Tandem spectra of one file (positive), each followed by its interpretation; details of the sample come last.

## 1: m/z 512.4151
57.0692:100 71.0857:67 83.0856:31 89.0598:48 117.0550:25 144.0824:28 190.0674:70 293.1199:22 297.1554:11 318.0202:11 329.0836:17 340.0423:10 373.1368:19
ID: Tentatively Dodecylheptaglycol, CCCCCCCCCCCCOCCOCCOCCOCCOCCOCCOCCO or a related isomer (C26H54O8, [M+NH4]+). Likely class: Organooxygen compounds. This scan alone may not settle the call. Elutes at 277 s.
Ranked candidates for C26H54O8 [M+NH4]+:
  Dodecylheptaglycol, CCCCCCCCCCCCOCCOCCOCCOCCOCCOCCOCCO: 0.58
  other: 0.42
Annotated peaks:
  57.0692 C4H9+
  71.0857 C5H11+
  83.0856 C6H11+
  89.0598 C4H9O2+
  117.0550 C5H9O3+

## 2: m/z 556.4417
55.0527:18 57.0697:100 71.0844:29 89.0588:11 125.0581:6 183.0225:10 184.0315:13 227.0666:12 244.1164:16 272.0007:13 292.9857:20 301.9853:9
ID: Likely Octaethylene glycol monododecyl ether, CCCCCCCCCCCCOCCOCCOCCOCCOCCOCCOCCOCCO or a close isomer (C28H58O9, [M+NH4]+). Likely class: Organooxygen compounds. Elutes at 277 s.
Ranked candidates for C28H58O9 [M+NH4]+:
  Octaethylene glycol monododecyl ether, CCCCCCCCCCCCOCCOCCOCCOCCOCCOCCOCCOCCO: 0.74
  CCCCCCCCOCCOCCOCCOCCOCCOCCOCCOCCOCCCC: 0.04
  other: 0.22
Annotated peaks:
  57.0697 C4H9+
  89.0588 C4H9O2+
  244.1164 C11H18NO5+

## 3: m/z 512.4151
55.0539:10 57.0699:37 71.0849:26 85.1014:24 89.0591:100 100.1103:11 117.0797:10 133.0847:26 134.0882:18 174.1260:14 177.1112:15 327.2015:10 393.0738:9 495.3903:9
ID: Tentatively Dodecylheptaglycol, CCCCCCCCCCCCOCCOCCOCCOCCOCCOCCOCCO or a related isomer (C26H54O8, [M+NH4]+). Likely class: Organooxygen compounds. Elutes at 281 s.
Ranked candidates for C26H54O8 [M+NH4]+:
  Dodecylheptaglycol, CCCCCCCCCCCCOCCOCCOCCOCCOCCOCCOCCO: 0.50
  other: 0.50
Annotated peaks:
  55.0539 C4H7+
  57.0699 C4H9+
  71.0849 C5H11+
  85.1014 C6H13+
  89.0591 C4H9O2+
  177.1112 C8H17O4+
  327.2015 C14H31O8+
  495.3903 C26H55O8+ (NH3 lost)

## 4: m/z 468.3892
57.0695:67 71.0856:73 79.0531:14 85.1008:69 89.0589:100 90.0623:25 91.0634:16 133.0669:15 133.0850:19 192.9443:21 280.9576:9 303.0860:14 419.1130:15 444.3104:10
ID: Tentatively Hexaethylene glycol monododecyl ether, CCCCCCCCCCCCOCCOCCOCCOCCOCCOCCO or a related isomer (C24H50O7, [M+NH4]+). Elutes at 282 s.
Ranked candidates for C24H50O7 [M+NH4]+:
  Hexaethylene glycol monododecyl ether, CCCCCCCCCCCCOCCOCCOCCOCCOCCOCCO: 0.35
  other: 0.65
Annotated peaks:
  57.0695 C4H9+
  71.0856 C5H11+
  85.1008 C6H13+

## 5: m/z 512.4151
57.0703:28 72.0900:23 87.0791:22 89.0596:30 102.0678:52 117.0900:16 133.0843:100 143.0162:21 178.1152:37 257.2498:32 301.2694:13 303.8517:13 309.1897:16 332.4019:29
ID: Ion C26H58NO8+, likely [M+NH4]+ of C26H54O8; structure open. Some main peaks are unassigned, so the spectrum may be mixed. Elutes at 283 s.

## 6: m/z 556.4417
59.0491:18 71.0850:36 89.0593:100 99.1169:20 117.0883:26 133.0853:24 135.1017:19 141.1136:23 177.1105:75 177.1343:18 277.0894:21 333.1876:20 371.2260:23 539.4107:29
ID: Ion C28H62NO9+, likely [M+NH4]+ of C28H58O9; structure open. Elutes at 278 s.

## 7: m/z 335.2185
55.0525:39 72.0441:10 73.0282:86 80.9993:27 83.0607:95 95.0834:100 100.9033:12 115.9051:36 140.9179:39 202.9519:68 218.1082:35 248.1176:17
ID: Low-mass fragments fit 83.0607 C4H7N2+, 73.0282 C3H5O2+, 72.0441 C3H6NO+. Elutes at 281 s.

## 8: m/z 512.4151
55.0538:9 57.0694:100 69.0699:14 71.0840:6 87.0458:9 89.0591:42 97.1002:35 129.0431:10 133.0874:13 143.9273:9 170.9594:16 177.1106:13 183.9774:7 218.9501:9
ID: Ion C26H58NO8+, likely [M+NH4]+ of C26H54O8; structure open. Elutes at 281 s.
Ranked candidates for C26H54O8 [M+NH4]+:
  Dodecylheptaglycol, CCCCCCCCCCCCOCCOCCOCCOCCOCCOCCOCCO: 0.46
  other: 0.54
Annotated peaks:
  55.0538 C4H7+
  57.0694 C4H9+
  69.0699 C5H9+
  89.0591 C4H9O2+
  97.1002 C7H13+

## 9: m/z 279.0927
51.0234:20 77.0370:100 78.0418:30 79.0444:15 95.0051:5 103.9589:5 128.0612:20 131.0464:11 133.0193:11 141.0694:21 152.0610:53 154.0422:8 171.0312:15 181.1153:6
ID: Composition C18H16OP+; not identified further. Some main peaks are unassigned, so the spectrum may be mixed. Elutes at 277 s.

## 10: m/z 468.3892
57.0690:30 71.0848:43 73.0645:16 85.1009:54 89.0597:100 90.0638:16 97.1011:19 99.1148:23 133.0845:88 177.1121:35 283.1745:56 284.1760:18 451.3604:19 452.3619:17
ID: Tentatively Hexaethylene glycol monododecyl ether, CCCCCCCCCCCCOCCOCCOCCOCCOCCOCCO or a related isomer (C24H50O7, [M+NH4]+). Elutes at 282 s.
Ranked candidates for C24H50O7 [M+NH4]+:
  Hexaethylene glycol monododecyl ether, CCCCCCCCCCCCOCCOCCOCCOCCOCCOCCO: 0.54
  other: 0.46
Annotated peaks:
  57.0690 C4H9+
  71.0848 C5H11+
  73.0645 C4H9O+
  85.1009 C6H13+
  97.1011 C7H13+
  283.1745 C12H27O7+
  451.3604 C24H51O7+ (NH3 lost)

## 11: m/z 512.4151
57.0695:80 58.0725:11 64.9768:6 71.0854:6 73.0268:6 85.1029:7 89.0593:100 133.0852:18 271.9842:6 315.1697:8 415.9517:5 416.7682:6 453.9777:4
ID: Composition C26H58NO8+; not identified further. This scan alone may not settle the call. Elutes at 279 s.
Ranked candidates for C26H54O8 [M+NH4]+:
  Dodecylheptaglycol, CCCCCCCCCCCCOCCOCCOCCOCCOCCOCCOCCO: 0.35
  other: 0.65
Annotated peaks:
  57.0695 C4H9+
  71.0854 C5H11+
  89.0593 C4H9O2+
  133.0852 C6H13O3+

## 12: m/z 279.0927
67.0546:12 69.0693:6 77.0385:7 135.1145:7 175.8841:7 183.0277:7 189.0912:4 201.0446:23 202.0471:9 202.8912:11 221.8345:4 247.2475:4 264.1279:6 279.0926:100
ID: Tentative composition C18H16OP+. Elutes at 277 s.

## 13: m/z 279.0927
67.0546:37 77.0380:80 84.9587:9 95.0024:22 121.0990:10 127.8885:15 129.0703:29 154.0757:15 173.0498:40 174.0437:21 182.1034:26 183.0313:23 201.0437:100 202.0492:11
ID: Triphenylphosphine oxide, O=P(c1ccccc1)(c1ccccc1)c1ccccc1; C18H15OP, [M+H]+. No standard was run. Some main peaks are unassigned, so the spectrum may be mixed. Elutes at 280 s.

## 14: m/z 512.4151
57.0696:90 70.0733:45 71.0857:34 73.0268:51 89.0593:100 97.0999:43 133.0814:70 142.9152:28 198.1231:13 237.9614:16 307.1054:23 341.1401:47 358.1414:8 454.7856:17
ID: Tentative composition C26H58NO8+. Some main peaks are unassigned, so the spectrum may be mixed. Elutes at 283 s.

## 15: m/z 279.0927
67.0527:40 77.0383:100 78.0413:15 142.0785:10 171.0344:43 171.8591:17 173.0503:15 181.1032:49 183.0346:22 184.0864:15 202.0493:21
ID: Composition C18H16OP+; not identified further. Elutes at 280 s.

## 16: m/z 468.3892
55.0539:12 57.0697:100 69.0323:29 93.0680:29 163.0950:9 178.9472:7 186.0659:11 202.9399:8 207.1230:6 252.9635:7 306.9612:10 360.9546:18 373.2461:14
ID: Tentatively Hexaethylene glycol monododecyl ether, CCCCCCCCCCCCOCCOCCOCCOCCOCCOCCO or a related isomer (C24H50O7, [M+NH4]+). This scan alone may not settle the call. Elutes at 282 s.
Ranked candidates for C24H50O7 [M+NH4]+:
  Hexaethylene glycol monododecyl ether, CCCCCCCCCCCCOCCOCCOCCOCCOCCOCCO: 0.52
  other: 0.48
Annotated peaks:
  55.0539 C4H7+
  57.0697 C4H9+
  207.1230 C9H19O5+

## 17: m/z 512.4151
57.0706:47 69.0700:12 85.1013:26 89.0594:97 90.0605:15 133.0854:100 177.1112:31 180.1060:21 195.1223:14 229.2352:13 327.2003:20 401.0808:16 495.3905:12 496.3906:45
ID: Ion C26H58NO8+, likely [M+NH4]+ of C26H54O8; structure open. Elutes at 278 s.
Ranked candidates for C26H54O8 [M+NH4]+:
  Dodecylheptaglycol, CCCCCCCCCCCCOCCOCCOCCOCCOCCOCCOCCO: 0.38
  other: 0.62
Annotated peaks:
  57.0706 C4H9+
  69.0700 C5H9+
  85.1013 C6H13+
  89.0594 C4H9O2+
  133.0854 C6H13O3+
  177.1112 C8H17O4+
  195.1223 C8H19O5+
  327.2003 C14H31O8+
  495.3905 C26H55O8+ (NH3 lost)

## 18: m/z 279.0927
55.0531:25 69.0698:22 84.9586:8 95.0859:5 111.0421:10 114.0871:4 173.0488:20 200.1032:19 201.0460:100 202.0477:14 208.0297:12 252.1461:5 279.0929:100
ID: Tentatively Triphenylphosphine oxide, O=P(c1ccccc1)(c1ccccc1)c1ccccc1 (C18H15OP, [M+H]+). Elutes at 278 s.

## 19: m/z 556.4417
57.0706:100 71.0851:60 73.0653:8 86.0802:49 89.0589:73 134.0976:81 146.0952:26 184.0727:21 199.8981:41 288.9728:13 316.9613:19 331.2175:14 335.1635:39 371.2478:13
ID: Ion C28H62NO9+, likely [M+NH4]+ of C28H58O9; structure open. Elutes at 278 s.

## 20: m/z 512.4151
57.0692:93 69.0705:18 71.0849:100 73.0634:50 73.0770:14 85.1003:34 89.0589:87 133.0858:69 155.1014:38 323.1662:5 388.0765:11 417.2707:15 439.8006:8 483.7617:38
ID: Tentatively Dodecylheptaglycol, CCCCCCCCCCCCOCCOCCOCCOCCOCCOCCOCCO or a related isomer (C26H54O8, [M+NH4]+). Likely class: Organooxygen compounds. Elutes at 278 s.
Ranked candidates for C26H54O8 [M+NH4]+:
  Dodecylheptaglycol, CCCCCCCCCCCCOCCOCCOCCOCCOCCOCCOCCO: 0.50
  other: 0.50
Annotated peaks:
  57.0692 C4H9+
  69.0705 C5H9+
  71.0849 C5H11+
  85.1003 C6H13+
  89.0589 C4H9O2+
  133.0858 C6H13O3+

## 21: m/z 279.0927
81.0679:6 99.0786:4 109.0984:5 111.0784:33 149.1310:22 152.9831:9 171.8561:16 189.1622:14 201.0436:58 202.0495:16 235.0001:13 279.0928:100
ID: Tentative composition C18H16OP+. Some main peaks are unassigned, so the spectrum may be mixed. Elutes at 283 s.

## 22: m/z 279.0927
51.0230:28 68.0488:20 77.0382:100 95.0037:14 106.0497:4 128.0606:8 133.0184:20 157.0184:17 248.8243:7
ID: Tentative composition C18H16OP+. This scan alone may not settle the call. Elutes at 279 s.

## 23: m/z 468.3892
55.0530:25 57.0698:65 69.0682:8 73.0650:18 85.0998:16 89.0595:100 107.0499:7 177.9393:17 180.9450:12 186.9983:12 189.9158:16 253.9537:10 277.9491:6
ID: Ion C24H54NO7+, likely [M+NH4]+ of C24H50O7; structure open. Elutes at 283 s.
Ranked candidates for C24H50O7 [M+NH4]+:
  Hexaethylene glycol monododecyl ether, CCCCCCCCCCCCOCCOCCOCCOCCOCCOCCO: 0.30
  CCCCCCCCOCCOCCOCCOCCOCCOCCOCCCC: 0.04
  other: 0.66
Annotated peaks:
  57.0698 C4H9+
  73.0650 C4H9O+
  107.0499 C7H7O+

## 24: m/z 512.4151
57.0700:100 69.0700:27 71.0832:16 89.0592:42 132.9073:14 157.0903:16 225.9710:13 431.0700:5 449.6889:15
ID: Tentatively Dodecylheptaglycol, CCCCCCCCCCCCOCCOCCOCCOCCOCCOCCOCCO or a related isomer (C26H54O8, [M+NH4]+). Elutes at 281 s.
Ranked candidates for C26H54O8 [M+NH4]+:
  Dodecylheptaglycol, CCCCCCCCCCCCOCCOCCOCCOCCOCCOCCOCCO: 0.60
  other: 0.40
Annotated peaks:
  57.0700 C4H9+
  69.0700 C5H9+
  89.0592 C4H9O2+

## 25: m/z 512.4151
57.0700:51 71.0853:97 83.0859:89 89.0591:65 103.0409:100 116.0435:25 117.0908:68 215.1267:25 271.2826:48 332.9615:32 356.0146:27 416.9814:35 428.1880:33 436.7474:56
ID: Composition C26H58NO8+; not identified further. This scan alone may not settle the call. Elutes at 283 s.
Annotated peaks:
  57.0700 C4H9+
  71.0853 C5H11+
  83.0859 C6H11+
  89.0591 C4H9O2+
  117.0908 C6H13O2+
  215.1267 C11H19O4+

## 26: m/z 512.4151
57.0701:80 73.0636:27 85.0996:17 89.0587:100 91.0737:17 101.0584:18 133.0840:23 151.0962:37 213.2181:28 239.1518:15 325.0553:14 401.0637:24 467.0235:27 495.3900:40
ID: Ion C26H58NO8+, likely [M+NH4]+ of C26H54O8; structure open. Likely class: Organooxygen compounds. Elutes at 277 s.
Ranked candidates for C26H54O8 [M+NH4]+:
  Dodecylheptaglycol, CCCCCCCCCCCCOCCOCCOCCOCCOCCOCCOCCO: 0.38
  CCCCCCCCOCCOCCOCCOCCOCCOCCOCCOCCCC: 0.06
  CCCCCCOCCOCCOCCOCCOCCOCCOCCOCCCCCC: 0.04
  other: 0.52
Annotated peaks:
  57.0701 C4H9+
  89.0587 C4H9O2+
  151.0962 C6H15O4+
  239.1518 C13H21NO3+•
  495.3900 C26H55O8+ (NH3 lost)

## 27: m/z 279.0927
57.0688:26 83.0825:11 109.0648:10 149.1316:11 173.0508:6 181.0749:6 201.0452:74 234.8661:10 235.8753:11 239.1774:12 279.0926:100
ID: Tentatively Triphenylphosphine oxide, O=P(c1ccccc1)(c1ccccc1)c1ccccc1 (C18H15OP, [M+H]+). Elutes at 279 s.

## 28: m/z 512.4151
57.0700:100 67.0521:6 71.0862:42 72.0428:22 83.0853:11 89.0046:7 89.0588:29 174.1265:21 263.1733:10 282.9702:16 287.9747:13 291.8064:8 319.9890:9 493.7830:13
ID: Likely Dodecylheptaglycol, CCCCCCCCCCCCOCCOCCOCCOCCOCCOCCOCCO or a close isomer (C26H54O8, [M+NH4]+). Elutes at 280 s.
Ranked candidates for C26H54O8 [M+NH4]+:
  Dodecylheptaglycol, CCCCCCCCCCCCOCCOCCOCCOCCOCCOCCOCCO: 0.72
  other: 0.28
Annotated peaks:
  57.0700 C4H9+
  71.0862 C5H11+
  83.0853 C6H11+
  89.0588 C4H9O2+

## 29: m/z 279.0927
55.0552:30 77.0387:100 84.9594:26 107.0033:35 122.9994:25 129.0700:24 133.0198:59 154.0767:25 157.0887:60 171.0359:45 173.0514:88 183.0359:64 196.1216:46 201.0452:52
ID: Composition C18H16OP+; not identified further. Elutes at 277 s.

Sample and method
Acquired on: 6545 Q-TOF LC/MS
Run type: blank
Method: Agilent 6545 Q-TOF LC/MS
Title: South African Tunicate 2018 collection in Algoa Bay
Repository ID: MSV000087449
